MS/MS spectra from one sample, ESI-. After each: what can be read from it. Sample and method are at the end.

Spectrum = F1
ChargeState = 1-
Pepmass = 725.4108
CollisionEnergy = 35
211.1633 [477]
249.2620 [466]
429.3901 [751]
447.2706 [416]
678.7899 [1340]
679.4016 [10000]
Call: Ion formula probably C38H61O13-. A better scan would help confirm this. Retention time: 94.7 min.

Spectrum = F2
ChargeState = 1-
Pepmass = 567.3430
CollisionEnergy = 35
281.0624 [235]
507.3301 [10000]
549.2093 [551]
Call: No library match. Ranked ion formulas (unconfirmed): C26H52N2O9P- (score 0.09, explains 51%). Retention time: 94.7 min.

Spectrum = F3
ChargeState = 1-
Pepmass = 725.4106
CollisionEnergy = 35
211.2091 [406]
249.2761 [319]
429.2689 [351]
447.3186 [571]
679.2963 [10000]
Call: Ion formula probably C38H61O13-. A better scan would help confirm this. Some main peaks are unassigned, so the spectrum may be mixed. Retention time: 94.7 min.

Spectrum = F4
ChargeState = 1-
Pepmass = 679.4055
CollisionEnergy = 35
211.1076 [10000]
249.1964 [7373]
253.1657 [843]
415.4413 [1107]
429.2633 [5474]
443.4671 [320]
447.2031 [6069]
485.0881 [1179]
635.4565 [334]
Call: Ion formula probably C37H59O11-. This ion alone may not settle the call. Some main peaks are unassigned, so the spectrum may be mixed. Retention time: 94.7 min.

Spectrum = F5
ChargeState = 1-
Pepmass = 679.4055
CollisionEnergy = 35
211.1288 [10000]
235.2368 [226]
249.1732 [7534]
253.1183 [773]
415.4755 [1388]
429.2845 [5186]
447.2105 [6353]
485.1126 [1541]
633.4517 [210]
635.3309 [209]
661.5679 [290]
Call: Ion formula probably C37H59O11-. This ion alone may not settle the call. Some main peaks are unassigned, so the spectrum may be mixed. Retention time: 94.8 min.

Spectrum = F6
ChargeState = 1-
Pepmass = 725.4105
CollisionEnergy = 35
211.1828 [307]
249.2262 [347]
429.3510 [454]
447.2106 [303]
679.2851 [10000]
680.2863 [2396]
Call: Ion formula probably C38H61O13-. A better scan would help confirm this. Some main peaks are unassigned, so the spectrum may be mixed. Retention time: 94.8 min.

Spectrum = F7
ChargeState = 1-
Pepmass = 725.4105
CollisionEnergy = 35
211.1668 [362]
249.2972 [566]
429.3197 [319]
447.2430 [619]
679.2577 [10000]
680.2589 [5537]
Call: Ion formula probably C38H61O13-. A better scan would help confirm this. Some main peaks are unassigned, so the spectrum may be mixed. Retention time: 94.8 min.

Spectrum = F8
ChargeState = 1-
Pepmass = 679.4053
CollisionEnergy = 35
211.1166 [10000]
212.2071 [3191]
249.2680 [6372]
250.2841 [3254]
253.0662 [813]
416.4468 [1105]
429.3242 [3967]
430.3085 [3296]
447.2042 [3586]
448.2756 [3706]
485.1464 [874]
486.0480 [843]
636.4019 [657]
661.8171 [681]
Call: Ion formula probably C37H59O11-. This ion alone may not settle the call. Some main peaks are unassigned, so the spectrum may be mixed. Retention time: 94.8 min.

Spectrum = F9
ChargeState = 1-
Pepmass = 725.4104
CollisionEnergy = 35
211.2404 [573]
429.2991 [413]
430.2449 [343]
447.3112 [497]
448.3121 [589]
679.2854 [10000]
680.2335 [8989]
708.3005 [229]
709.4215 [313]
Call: Ion formula probably C38H61O13-. A better scan would help confirm this. Some main peaks are unassigned, so the spectrum may be mixed. Retention time: 94.9 min.

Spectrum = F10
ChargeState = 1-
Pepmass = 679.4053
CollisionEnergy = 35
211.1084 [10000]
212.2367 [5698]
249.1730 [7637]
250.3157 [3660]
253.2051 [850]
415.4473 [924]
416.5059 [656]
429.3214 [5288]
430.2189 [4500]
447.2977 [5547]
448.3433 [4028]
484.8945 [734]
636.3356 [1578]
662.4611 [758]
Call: Ion formula probably C37H59O11-. This ion alone may not settle the call. Retention time: 94.9 min.

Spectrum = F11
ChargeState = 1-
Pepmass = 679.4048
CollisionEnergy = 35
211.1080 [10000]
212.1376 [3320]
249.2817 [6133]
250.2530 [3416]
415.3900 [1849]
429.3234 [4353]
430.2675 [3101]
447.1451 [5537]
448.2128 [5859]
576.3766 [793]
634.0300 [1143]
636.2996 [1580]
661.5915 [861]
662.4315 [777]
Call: Ion formula probably C37H59O11-. This ion alone may not settle the call. Some main peaks are unassigned, so the spectrum may be mixed. Retention time: 94.9 min.

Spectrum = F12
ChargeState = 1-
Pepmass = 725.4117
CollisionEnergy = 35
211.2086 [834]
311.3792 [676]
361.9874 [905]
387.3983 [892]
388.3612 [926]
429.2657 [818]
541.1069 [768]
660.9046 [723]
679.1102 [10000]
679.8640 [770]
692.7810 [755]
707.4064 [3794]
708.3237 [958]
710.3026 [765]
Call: Ion formula probably C38H61O13-. A better scan would help confirm this. Some main peaks are unassigned, so the spectrum may be mixed. Retention time: 95.1 min.

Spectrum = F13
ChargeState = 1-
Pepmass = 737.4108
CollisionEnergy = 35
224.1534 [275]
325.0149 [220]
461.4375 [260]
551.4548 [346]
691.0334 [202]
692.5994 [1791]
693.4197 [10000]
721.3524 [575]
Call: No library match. Ranked ion formulas (unconfirmed): C39H61O13- (score 0.27, explains 40%). Neutral losses: CO2 to 693.4197. Retention time: 95.2 min.

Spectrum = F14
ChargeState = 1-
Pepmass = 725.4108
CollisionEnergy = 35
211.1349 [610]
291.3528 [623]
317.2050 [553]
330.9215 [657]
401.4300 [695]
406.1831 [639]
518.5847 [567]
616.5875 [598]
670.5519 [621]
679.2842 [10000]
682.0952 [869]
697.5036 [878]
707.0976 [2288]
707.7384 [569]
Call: Ion formula probably C38H61O13-. Some main peaks are unassigned, so the spectrum may be mixed. Retention time: 95.2 min.

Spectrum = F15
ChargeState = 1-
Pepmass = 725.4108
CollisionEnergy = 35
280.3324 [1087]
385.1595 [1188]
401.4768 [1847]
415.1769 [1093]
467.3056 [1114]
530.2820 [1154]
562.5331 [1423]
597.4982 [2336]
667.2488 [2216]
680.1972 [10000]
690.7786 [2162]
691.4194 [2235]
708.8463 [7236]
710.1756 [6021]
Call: Ion formula probably C38H61O13-. Some main peaks are unassigned, so the spectrum may be mixed. Retention time: 95.2 min.

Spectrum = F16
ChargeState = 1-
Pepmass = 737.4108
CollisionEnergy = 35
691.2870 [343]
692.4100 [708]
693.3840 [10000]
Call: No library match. Ranked ion formulas (unconfirmed): C32H66O16P- (score 0.36, explains 77%). Retention time: 95.2 min.

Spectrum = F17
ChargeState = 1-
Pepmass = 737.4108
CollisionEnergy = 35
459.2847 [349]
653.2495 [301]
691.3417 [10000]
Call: Ion formula probably C39H61O13-. This ion alone may not settle the call. Some main peaks are unassigned, so the spectrum may be mixed. Retention time: 95.5 min.

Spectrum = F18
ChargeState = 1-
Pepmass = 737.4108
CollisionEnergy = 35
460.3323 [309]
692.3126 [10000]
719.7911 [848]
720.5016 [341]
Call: Ion formula probably C39H61O13-. This ion alone may not settle the call. Some main peaks are unassigned, so the spectrum may be mixed. Retention time: 95.5 min.

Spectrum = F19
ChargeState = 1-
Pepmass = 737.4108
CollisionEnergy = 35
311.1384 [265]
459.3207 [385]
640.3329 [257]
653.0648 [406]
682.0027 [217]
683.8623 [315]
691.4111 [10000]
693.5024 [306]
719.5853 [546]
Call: Ion formula probably C39H61O13-. This ion alone may not settle the call. Retention time: 95.5 min.

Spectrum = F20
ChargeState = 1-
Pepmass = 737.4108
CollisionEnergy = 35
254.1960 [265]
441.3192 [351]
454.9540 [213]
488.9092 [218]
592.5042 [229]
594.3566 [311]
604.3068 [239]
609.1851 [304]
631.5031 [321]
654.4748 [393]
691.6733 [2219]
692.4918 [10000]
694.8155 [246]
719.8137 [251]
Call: Ion formula probably C39H61O13-. This ion alone may not settle the call. Some main peaks are unassigned, so the spectrum may be mixed. Retention time: 95.6 min.

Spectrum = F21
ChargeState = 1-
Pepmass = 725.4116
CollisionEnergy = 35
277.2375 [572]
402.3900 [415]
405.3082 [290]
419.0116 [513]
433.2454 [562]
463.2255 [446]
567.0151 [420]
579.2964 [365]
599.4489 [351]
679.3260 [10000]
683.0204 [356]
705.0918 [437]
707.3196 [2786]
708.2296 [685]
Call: Ion formula probably C38H61O13-. A better scan would help confirm this. Some main peaks are unassigned, so the spectrum may be mixed. Retention time: 95.6 min.

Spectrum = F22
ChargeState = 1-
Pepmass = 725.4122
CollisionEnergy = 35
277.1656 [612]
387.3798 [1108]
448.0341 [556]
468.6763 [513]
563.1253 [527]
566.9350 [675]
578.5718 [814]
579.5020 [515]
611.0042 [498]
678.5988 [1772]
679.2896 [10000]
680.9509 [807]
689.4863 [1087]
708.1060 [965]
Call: Ion formula probably C38H61O13-. A better scan would help confirm this. Some main peaks are unassigned, so the spectrum may be mixed. Retention time: 95.6 min.

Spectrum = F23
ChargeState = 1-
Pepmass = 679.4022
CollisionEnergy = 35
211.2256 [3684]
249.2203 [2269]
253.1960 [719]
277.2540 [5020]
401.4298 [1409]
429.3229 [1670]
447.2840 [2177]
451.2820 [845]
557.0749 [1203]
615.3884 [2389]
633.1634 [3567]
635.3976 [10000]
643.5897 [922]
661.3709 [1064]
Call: Ion formula probably C37H59O11-. A better scan would help confirm this. Some main peaks are unassigned, so the spectrum may be mixed. Retention time: 95.6 min.

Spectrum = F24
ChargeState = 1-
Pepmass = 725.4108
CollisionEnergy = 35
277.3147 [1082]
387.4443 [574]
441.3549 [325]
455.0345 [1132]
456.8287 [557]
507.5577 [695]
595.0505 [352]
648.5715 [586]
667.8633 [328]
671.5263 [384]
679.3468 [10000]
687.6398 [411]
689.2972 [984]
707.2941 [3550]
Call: Ion formula probably C38H61O13-. A better scan would help confirm this. Some main peaks are unassigned, so the spectrum may be mixed. Retention time: 95.7 min.

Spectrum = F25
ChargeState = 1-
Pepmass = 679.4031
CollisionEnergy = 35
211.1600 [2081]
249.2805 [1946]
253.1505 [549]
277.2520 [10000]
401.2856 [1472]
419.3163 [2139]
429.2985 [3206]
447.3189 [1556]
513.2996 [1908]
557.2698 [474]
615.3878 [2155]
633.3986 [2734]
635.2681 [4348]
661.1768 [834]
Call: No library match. Formula: undetermined. Neutral losses: CH2O2 to 633.3986, CH2O2 + H2O to 615.3878. Retention time: 95.7 min.

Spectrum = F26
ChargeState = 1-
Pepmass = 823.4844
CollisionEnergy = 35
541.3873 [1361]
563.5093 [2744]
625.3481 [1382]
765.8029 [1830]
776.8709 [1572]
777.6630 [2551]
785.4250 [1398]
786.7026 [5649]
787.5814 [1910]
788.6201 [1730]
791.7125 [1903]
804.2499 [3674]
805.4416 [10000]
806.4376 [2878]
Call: Ion formula probably C44H71O14-. Some main peaks are unassigned, so the spectrum may be mixed. Retention time: 96.1 min.

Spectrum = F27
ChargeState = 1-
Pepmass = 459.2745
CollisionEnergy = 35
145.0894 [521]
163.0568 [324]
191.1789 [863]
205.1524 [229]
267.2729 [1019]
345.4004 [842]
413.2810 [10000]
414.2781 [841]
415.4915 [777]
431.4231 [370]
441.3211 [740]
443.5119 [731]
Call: Ion formula probably C27H39O6-. Possibly formed in the source. Some main peaks are unassigned, so the spectrum may be mixed. Retention time: 96.2 min.

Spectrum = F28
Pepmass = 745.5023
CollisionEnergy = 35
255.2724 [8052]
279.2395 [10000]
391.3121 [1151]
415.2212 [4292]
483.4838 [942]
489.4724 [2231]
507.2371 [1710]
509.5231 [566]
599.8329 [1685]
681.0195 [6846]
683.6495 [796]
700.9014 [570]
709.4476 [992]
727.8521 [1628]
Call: Ion formula probably C40H74O10P-. Some main peaks are unassigned, so the spectrum may be mixed. Retention time: 96.3 min.

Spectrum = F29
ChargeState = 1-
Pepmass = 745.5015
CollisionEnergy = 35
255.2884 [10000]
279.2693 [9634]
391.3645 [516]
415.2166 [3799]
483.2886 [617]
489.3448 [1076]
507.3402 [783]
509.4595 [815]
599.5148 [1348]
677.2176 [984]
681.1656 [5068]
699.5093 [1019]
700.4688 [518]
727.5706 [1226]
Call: Ion formula probably C40H74O10P-. Some main peaks are unassigned, so the spectrum may be mixed. Retention time: 96.3 min.

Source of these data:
Listed for the study as a whole: Petroselinum crispum, blank sample
Instrument: LTQ-FT (Thermo Fisher Scientific)
This injection: treatment: cultivation shelf grown, 15N labeled; tissue: shoot; cultivar: Paramount
Study: LC-MS analysis of parsley
Repository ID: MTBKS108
